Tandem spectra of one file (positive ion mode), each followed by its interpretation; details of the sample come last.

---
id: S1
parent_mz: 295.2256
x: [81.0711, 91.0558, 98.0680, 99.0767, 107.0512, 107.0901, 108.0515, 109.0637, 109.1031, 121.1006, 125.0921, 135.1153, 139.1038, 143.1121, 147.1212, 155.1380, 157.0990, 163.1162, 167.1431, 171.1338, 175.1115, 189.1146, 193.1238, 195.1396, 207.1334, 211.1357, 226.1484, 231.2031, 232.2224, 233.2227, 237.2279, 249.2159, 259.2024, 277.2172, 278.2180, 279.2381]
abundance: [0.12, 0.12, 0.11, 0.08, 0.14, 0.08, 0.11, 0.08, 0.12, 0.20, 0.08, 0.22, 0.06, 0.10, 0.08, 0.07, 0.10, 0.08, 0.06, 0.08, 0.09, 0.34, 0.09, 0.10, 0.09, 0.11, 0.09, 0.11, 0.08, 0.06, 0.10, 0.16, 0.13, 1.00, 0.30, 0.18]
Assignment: Small ions: 121.1006 C9H13+, 81.0711 C6H9+. Retention time: 316 s.

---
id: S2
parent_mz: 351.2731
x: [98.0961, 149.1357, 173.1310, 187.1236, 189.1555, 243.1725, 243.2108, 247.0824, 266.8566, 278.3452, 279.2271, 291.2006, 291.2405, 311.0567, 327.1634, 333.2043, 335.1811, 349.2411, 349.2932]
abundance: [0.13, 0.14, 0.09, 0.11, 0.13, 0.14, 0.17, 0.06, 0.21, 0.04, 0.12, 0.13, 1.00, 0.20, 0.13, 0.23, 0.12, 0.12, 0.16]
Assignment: Best ion formula, uncertain: C18H39O6+. A better scan would help confirm this. Some main peaks are unassigned, so the spectrum may be mixed. Retention time: 322 s.

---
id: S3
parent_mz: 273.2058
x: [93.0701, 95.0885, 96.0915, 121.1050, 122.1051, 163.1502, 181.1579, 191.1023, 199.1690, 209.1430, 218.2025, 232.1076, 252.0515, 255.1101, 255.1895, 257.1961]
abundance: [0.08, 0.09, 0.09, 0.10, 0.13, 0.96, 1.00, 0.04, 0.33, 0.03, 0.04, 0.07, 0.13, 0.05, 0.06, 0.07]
assignment: ["C7H9+", null, null, null, null, null, "C12H21O+ (loss of C3H8O3)", null, "C12H23O2+ (loss of C3H6O2)", null, null, null, null, null, null, null]
Assignment: Composition C15H29O4+; not identified further. A better scan would help confirm this. Retention time: 323 s.

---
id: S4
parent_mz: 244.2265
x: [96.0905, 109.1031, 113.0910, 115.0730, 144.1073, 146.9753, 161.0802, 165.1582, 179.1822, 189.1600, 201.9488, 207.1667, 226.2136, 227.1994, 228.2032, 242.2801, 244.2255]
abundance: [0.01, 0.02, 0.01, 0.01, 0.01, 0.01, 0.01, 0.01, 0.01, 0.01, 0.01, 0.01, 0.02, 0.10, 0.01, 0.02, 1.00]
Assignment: Composition C14H30NO2+; not identified further. Retention time: 319 s.

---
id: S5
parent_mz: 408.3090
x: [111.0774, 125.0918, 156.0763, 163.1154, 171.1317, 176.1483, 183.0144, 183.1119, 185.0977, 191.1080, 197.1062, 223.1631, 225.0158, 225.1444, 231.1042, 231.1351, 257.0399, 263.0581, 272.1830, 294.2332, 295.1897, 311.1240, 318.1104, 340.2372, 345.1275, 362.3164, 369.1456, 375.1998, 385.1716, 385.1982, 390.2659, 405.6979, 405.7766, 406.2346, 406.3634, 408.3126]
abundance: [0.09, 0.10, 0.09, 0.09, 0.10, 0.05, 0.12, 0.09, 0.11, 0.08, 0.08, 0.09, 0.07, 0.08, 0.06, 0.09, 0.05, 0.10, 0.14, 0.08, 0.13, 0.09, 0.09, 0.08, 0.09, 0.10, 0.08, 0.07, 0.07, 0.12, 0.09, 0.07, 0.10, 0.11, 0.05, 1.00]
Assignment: Best ion formula, uncertain: C24H42NO4+. A better scan would help confirm this. Retention time: 322 s.

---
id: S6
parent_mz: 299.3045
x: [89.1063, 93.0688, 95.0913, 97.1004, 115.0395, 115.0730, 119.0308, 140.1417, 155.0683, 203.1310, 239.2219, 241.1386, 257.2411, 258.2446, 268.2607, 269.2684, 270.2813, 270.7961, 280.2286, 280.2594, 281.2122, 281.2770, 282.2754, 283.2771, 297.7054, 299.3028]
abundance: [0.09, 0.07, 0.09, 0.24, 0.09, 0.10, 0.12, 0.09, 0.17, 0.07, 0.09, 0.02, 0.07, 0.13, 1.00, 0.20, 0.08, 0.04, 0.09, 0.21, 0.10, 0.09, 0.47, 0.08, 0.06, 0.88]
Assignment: Composition C18H39N2O+; not identified further. A better scan would help confirm this. Retention time: 321 s.

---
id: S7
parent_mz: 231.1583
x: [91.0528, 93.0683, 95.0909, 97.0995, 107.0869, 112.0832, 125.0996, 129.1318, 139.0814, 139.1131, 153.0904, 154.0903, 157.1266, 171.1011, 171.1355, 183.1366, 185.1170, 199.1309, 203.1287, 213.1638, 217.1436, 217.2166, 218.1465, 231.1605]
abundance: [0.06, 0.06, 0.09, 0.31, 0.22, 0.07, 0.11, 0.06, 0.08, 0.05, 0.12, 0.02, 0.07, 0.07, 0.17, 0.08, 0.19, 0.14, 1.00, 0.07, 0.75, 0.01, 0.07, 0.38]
assignment: ["C7H7+", null, null, null, null, null, null, null, null, null, "C9H13O2+ (loss of C3H10O2)", null, null, "C9H15O3+ (loss of C3H8O)", null, "C11H19O2+ (loss of CH4O2)", "C10H17O3+ (loss of C2H6O)", "C11H19O3+ (loss of CH4O)", "C10H19O4+ (loss of C2H4)", null, "C11H21O4+ (loss of CH2)", null, null, "C12H23O4+ (precursor)"]
Assignment: Likely formula C12H22O4 ([M+H]+, ion C12H23O4+). A better scan would help confirm this. Retention time: 317 s.
Candidates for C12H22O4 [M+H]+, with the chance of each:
9-O-ethyl 1-O-methyl nonanedioate, CCOC(=O)CCCCCCCC(=O)OC, p=0.22
10-ethoxy-10-oxodecanoic acid, CCOC(=O)CCCCCCCCC(=O)O, p=0.04
something else, p=0.74

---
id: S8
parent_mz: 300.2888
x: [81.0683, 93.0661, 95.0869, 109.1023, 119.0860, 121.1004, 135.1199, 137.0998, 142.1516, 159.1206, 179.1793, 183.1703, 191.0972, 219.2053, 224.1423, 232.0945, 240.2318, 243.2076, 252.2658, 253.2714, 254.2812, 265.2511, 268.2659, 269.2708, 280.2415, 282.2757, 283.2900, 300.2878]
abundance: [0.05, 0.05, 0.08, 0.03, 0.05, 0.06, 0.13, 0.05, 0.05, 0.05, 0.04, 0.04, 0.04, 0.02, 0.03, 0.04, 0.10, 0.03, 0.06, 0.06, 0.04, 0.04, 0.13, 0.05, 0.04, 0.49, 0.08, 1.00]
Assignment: Composition C18H38NO2+; not identified further. A better scan would help confirm this. Retention time: 322 s.

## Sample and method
Organism: Homo sapiens
Instrument: maXis
Study design: Skin swabs from the faces of 6 volunteers were profiled by MS/MS before and during daily use of a facial cleanser. Samples came from several face locations at a washout baseline and at several times after first use and after 2 weeks of use. The design tests how the cleanser changes the skin chemistry over time.
Preparation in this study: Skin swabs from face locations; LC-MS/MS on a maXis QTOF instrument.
Treatment: Colgate facial cleanser
Material: facial skin swab
Time: day 14, 88 hours after use
Data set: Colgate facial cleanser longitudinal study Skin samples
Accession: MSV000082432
